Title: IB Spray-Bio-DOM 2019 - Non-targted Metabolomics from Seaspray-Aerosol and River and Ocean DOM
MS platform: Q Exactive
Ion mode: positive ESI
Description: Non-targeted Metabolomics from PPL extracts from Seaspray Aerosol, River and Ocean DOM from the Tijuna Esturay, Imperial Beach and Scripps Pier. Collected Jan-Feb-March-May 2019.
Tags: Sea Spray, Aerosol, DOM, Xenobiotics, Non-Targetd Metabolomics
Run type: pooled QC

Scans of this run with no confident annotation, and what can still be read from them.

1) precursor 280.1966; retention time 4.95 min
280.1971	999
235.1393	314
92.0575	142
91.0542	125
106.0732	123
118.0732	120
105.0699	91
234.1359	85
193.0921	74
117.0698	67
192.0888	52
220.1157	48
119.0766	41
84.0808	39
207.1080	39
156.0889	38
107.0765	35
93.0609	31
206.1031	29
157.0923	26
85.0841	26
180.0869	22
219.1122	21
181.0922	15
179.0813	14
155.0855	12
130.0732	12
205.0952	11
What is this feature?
Losses from the precursor: C2H7N to 235.1393.

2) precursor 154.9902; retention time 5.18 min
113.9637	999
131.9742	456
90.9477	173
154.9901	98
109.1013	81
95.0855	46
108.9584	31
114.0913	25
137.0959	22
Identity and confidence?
Probably not a sample metabolite as such: iron adduct ion, FeC4H7N2O+.

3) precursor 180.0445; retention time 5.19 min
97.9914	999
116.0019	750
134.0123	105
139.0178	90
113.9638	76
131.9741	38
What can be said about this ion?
Probably not a sample metabolite as such: calcium adduct ion, CaC6H10N3O+.

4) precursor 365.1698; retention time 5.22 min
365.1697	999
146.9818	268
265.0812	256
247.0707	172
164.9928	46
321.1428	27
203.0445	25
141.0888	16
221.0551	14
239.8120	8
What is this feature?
Likely bis(2-butoxyethyl) 2-hydroxyethyl phosphate, CCCCOCCOP(=O)(OCCO)OCCOCCCC (C14H31O7P, [M+Na]+). Class: Organic phosphoric acids and derivatives.
Assigned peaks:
  141.0888 = C6H14NaO2+
  146.9818 = C2H5NaO4P+
  164.9928 = C2H7NaO5P+
  203.0445 = C6H13NaO4P+
  221.0551 = C6H15NaO5P+
  247.0707 = C8H17NaO5P+
  265.0812 = C8H19NaO6P+
  321.1428 = C12H27NaO6P+
  365.1697 = precursor
Possible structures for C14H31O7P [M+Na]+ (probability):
  0.74 bis(2-butoxyethyl) 2-hydroxyethyl phosphate, CCCCOCCOP(=O)(OCCO)OCCOCCCC
  0.26 other

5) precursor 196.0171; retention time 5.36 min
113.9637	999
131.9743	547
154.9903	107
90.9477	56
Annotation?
Likely inorganic or metal-containing ion.

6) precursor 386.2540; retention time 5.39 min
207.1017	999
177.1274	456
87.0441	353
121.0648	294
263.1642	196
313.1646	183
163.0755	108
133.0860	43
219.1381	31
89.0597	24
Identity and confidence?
Likely Cc1cc(CCC(=O)OCCOCCOCCO)cc(C(C)(C)C)c1O (C20H32O6, [M+NH4]+). Class: Benzene and substituted derivatives.
Assigned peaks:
  87.0441 = C4H7O2+
  121.0648 = C8H9O+
  133.0860 = C6H13O3+ from *CCOCCOCCO
  163.0755 = C10H11O2+
  177.1274 = C12H17O+ from *Cc1cc(C)c(O)c(C(C)(C)C)c1
  207.1017 = C12H15O3+
  313.1646 = C16H25O6+ from *c1cc(CCC(=O)OCCOCCOCCO)cc(C)c1O
Possible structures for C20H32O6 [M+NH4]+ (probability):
  0.80 Cc1cc(CCC(=O)OCCOCCOCCO)cc(C(C)(C)C)c1O
  0.20 other

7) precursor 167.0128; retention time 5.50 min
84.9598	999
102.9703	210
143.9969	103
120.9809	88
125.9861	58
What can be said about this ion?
Likely inorganic or metal-containing ion.

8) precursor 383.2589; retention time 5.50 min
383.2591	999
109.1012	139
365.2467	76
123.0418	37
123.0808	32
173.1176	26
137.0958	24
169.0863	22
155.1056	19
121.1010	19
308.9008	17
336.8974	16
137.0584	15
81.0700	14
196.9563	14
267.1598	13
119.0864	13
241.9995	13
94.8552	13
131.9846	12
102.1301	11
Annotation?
Best ion formula, uncertain: C25H35O3+.
Assigned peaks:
  81.0700 = C6H9+
  109.1012 = C8H13+
  119.0864 = C9H11+
  121.1010 = C9H13+
  123.0808 = C8H11O+
  137.0958 = C9H13O+
  169.0863 = C9H13O3+
  173.1176 = C9H17O3+
  365.2467 = C25H33O2+
  383.2591 = precursor
Possible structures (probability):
  0.13 Anhydroophiobolin A, CC(C)=CC1CC(C)C2(CCC3(C)CC4C(C)=CC(=O)C4C(C=O)=CCC32)O1 as [M+H]+
  0.06 Ophiobolin A, CC(C)=CC1CC(C)C2(CCC3(C)CC4C(C(=O)CC4(C)O)C(C=O)=CCC32)O1 as [M+H-H2O]+
  0.81 other

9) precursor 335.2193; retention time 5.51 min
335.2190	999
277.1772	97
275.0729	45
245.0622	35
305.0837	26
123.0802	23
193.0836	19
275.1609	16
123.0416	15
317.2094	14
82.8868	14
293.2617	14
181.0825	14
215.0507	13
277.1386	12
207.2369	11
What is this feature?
Best ion formula, uncertain: C18H32NaO4+.
Assigned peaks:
  123.0416 = C5H8NaO2+
  123.0802 = C8H11O+
  193.0836 = C9H14NaO3+
  275.1609 = C15H24NaO3+
  277.1772 = C15H26NaO3+
  317.2094 = C18H30NaO3+
  335.2190 = precursor

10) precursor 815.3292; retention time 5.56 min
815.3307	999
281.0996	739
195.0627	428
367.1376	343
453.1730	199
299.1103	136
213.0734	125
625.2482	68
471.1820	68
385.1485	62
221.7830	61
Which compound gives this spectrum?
Likely CC(O)CC(=O)OC(C)CC(=O)OC(C)CC(=O)OC(C)CC(=O)OC(C)CC(=O)OC(C)CC(=O)OC(C)CC(=O)OC(C)CC(=O)OC(C)CC(=O)O (C36H56O19, [M+Na]+). Class: Carboxylic acids and derivatives.
Assigned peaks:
  195.0627 = C8H12NaO4+
  213.0734 = C8H14NaO5+
  281.0996 = C12H18NaO6+
  299.1103 = C12H20NaO7+
  385.1485 = C18H25O9+
  453.1730 = C20H30NaO10+
  471.1820 = C20H32NaO11+
  815.3307 = precursor
Possible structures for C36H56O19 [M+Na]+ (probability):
  0.78 CC(O)CC(=O)OC(C)CC(=O)OC(C)CC(=O)OC(C)CC(=O)OC(C)CC(=O)OC(C)CC(=O)OC(C)CC(=O)OC(C)CC(=O)OC(C)CC(=O)O
  0.22 other

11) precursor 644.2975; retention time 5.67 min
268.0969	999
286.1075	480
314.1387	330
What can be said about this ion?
[2M+NH4]+ of C18H19NO4; best candidate, uncertain: Coumarin 314, CCOC(=O)c1cc2cc3c4c(c2oc1=O)CCCN4CCC3. Another ion of the same compound would help confirm this.
Assigned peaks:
  268.0969 = C16H14NO3+
  286.1075 = C16H16NO4+
  314.1387 = C18H20NO4+

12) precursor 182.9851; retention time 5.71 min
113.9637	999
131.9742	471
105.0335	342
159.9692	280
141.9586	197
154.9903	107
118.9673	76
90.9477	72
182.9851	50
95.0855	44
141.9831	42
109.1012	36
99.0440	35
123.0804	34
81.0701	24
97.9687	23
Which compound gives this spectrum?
Likely inorganic or metal-containing ion.

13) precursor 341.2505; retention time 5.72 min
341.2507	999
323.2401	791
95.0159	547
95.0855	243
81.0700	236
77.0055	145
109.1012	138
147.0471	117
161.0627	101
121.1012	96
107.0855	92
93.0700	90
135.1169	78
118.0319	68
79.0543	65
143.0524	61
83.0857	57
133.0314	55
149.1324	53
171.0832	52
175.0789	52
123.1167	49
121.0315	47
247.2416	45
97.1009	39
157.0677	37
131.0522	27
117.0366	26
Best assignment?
Losses from the precursor: H2O to 323.2401. By mass alone: 149.1324 C11H17+, 135.1169 C10H15+, 123.1167 C9H15+, 121.1012 C9H13+, 109.1012 C8H13+, 107.0855 C8H11+, 95.0855 C7H11+, 93.0700 C7H9+, 83.0857 C6H11+, 81.0700 C6H9+, 79.0543 C6H7+. Candidate ion formulas, none certain: C20H37O2S+ (score 0.34, explains 93%).

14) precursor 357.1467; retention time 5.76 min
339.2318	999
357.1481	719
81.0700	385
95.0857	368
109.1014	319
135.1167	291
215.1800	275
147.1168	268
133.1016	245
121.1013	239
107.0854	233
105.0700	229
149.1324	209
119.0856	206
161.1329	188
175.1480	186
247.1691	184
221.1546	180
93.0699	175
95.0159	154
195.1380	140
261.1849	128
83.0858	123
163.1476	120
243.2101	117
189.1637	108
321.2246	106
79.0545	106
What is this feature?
By mass alone: 163.1476 C12H19+, 161.1329 C12H17+, 149.1324 C11H17+, 147.1168 C11H15+, 135.1167 C10H15+, 133.1016 C10H13+, 121.1013 C9H13+, 119.0856 C9H11+, 109.1014 C8H13+, 107.0854 C8H11+, 105.0700 C8H9+, 95.0857 C7H11+, 93.0699 C7H9+, 83.0858 C6H11+, 81.0700 C6H9+, 79.0545 C6H7+.

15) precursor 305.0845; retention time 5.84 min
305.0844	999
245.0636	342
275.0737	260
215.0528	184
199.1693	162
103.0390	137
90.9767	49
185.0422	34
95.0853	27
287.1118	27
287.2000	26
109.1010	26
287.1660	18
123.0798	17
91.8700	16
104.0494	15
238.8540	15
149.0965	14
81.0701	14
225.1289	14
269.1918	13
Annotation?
Best ion formula, uncertain: C10H18NaO9+.
Assigned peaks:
  81.0701 = C6H9+
  95.0853 = C7H11+
  103.0390 = C4H7O3+
  109.1010 = C8H13+
  123.0798 = C8H11O+
  185.0422 = C6H10NaO5+
  215.0528 = C7H12NaO6+
  245.0636 = C8H14NaO7+
  275.0737 = C9H16NaO8+
  305.0844 = precursor
